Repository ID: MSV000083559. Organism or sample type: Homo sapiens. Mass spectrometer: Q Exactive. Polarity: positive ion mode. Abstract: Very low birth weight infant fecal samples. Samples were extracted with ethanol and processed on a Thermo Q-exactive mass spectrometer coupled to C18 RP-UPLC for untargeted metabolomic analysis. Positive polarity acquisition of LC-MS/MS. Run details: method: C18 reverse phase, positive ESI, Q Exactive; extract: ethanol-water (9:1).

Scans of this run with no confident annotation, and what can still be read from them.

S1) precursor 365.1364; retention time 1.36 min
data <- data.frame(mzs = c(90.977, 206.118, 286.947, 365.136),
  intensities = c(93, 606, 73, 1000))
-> Composition C20H22NaO5+; not identified further. This ion alone may not settle the call.

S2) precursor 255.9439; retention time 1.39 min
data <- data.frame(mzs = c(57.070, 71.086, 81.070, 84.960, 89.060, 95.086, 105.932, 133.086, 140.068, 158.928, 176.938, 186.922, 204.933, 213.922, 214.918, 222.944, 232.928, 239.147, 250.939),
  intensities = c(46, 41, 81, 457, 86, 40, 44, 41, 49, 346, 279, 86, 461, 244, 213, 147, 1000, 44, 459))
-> Likely inorganic or metal-containing ion.

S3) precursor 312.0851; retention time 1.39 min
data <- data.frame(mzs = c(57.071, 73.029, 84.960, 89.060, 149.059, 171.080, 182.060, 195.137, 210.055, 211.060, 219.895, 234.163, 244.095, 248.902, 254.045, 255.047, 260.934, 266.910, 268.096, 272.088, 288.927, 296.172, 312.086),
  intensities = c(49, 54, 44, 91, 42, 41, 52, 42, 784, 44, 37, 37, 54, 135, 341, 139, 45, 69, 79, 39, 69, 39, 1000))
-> Best ion formula, uncertain: C12H15N4O4S+. What was isolated is the M+1 isotope of that ion.

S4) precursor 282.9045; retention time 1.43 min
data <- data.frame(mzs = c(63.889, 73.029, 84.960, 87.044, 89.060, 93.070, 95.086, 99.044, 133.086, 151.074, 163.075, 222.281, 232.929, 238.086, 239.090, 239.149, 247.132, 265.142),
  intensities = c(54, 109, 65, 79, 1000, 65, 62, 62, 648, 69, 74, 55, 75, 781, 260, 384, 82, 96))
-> Fragments with one fitting formula: 73.029 C3H5O2+.

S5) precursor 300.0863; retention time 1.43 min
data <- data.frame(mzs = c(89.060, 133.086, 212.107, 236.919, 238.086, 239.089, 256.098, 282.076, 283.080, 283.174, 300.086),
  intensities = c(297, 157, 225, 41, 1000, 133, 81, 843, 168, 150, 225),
  label = c(NA, NA, "C14H14NO+ loss of C2O4", NA, "C15H12NO2+ loss of CH2O3", NA, "C15H14NO3+ loss of CO2", "C16H12NO4+ loss of H2O", NA, NA, "C16H14NO5+ precursor"))
-> C16H14NO5+; most likely C16H13NO5 as [M+H]+. No structure assigned.

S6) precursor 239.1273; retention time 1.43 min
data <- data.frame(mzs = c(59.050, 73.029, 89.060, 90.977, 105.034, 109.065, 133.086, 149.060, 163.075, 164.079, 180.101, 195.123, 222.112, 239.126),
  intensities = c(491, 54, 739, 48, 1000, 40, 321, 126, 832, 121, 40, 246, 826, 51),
  label = c("C3H7O+", "C3H5O2+", "C4H9O2+", NA, "C7H5O+", "C7H9O+", "C6H13O3+", "C9H9O2+ loss of C4H10O2", "C10H11O2+ loss of C3H8O2", NA, NA, NA, NA, "C13H19O4+ precursor"))
-> C13H19O4+; most likely C13H18O4 as [M+H]+. No structure assigned.
Chance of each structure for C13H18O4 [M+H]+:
  2-[2-(2-methoxyethoxy)ethoxy]-1-phenylethanone, COCCOCCOCC(=O)c1ccccc1, p=14%
  1-(2-hydroxypropoxy)propan-2-yl benzoate, CC(O)COCC(C)OC(=O)c1ccccc1, p=9%
  something else, p=77%

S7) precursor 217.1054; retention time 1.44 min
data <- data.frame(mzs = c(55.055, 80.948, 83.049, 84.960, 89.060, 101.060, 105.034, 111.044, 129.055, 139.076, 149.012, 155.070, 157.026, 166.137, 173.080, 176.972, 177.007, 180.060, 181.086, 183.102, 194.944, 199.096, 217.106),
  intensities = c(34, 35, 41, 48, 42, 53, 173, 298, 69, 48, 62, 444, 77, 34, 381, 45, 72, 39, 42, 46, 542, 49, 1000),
  label = c("C4H7+", NA, "C5H7O+", NA, "C4H9O2+", "C5H9O2+", "C7H5O+", "C6H7O2+", "C6H9O3+ loss of C4H8O2", "C8H11O2+ loss of C2H6O3", NA, "C8H11O3+ loss of C2H6O2", NA, NA, "C8H13O4+ loss of C2H4O", NA, NA, NA, "C10H13O3+ loss of 2 H2O", NA, NA, "C10H15O4+ loss of H2O", "C10H17O5+ precursor"))
-> Best ion formula, uncertain: C10H17O5+. This spectrum alone may not be enough to confirm it.

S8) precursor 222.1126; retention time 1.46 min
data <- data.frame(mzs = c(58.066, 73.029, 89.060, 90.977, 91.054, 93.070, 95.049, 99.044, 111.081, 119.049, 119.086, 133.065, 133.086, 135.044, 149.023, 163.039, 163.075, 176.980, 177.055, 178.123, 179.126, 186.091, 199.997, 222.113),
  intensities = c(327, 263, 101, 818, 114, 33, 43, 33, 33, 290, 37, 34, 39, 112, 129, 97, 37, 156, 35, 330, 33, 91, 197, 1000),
  label = c("C3H8N+", "C3H5O2+", NA, NA, "C7H7+", "C7H9+", "C6H7O+", "C5H7O2+", "C7H11O+", "C8H7O+", "C9H11+", "C9H9O+ loss of C3H7NO2", NA, "C8H7O2+ loss of C4H9NO", "C8H5O3+ loss of C4H11N", "C9H7O3+ loss of C3H9N", "C10H11O2+ loss of C2H5NO", NA, "C10H9O3+ loss of C2H7N", "C11H16NO+ loss of CO2", NA, "C12H12NO+ loss of 2 H2O", NA, "C12H16NO3+ precursor"))
-> Best ion formula, uncertain: C12H16NO3+.

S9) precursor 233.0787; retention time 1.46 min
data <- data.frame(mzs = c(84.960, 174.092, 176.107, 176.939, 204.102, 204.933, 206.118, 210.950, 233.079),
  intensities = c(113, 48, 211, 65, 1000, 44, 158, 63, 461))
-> Composition C11H14NaO4+; not identified further. This ion alone may not settle the call. Some main peaks are unassigned, so the spectrum may be mixed.

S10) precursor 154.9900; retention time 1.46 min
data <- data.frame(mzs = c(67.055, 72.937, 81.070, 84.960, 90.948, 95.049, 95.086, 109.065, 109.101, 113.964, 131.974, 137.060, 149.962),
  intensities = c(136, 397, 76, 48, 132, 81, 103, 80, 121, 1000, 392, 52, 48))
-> Probably not a sample metabolite as such: iron adduct ion, FeC4H7N2O+.

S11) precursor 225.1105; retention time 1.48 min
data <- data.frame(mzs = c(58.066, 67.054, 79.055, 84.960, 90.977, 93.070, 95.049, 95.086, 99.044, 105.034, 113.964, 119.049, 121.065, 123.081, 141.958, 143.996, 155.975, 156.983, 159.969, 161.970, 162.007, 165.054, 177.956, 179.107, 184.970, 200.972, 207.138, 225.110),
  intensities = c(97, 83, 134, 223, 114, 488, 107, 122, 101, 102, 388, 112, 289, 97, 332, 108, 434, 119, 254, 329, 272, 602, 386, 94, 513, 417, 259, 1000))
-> Best ion formula, uncertain: C10H18NaO4+. This spectrum alone may not be enough to confirm it. Some main peaks are unassigned, so the spectrum may be mixed.

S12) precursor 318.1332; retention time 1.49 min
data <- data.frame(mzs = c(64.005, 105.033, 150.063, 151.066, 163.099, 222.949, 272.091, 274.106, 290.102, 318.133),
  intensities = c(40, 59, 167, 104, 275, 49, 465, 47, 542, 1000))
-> Neutral losses: C2H4 to 290.102, C2H6O to 272.091.

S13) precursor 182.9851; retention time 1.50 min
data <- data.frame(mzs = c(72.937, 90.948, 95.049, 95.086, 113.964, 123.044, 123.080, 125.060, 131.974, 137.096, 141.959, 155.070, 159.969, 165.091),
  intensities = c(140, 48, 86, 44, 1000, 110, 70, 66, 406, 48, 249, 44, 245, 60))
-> Likely inorganic or metal-containing ion.

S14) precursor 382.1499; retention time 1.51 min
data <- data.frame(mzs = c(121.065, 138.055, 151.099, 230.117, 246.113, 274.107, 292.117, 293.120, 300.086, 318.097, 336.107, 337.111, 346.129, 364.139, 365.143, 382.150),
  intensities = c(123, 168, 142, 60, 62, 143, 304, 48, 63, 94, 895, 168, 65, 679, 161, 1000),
  label = c("C8H9O+", "C7H8NO2+", "C9H13NO+•", "C14H16NO2+", "C14H16NO3+", "C15H16NO4+", "C15H18NO5+ loss of C3H6O3", NA, "C16H14NO5+ loss of C2H10O3", "C16H16NO6+ loss of C2H8O2", "C16H18NO7+ loss of C2H6O", NA, "C18H20NO6+ loss of 2 H2O", "C18H22NO7+ loss of H2O", NA, "C18H24NO8+ precursor"))
-> C18H24NO8+; most likely C18H23NO8 as [M+H]+. No structure assigned.

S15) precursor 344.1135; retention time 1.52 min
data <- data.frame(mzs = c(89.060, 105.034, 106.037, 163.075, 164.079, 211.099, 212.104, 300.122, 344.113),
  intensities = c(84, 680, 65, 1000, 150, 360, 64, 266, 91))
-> Neutral losses: CO2 to 300.122. Fragments with one fitting formula: 89.060 C4H9O2+.
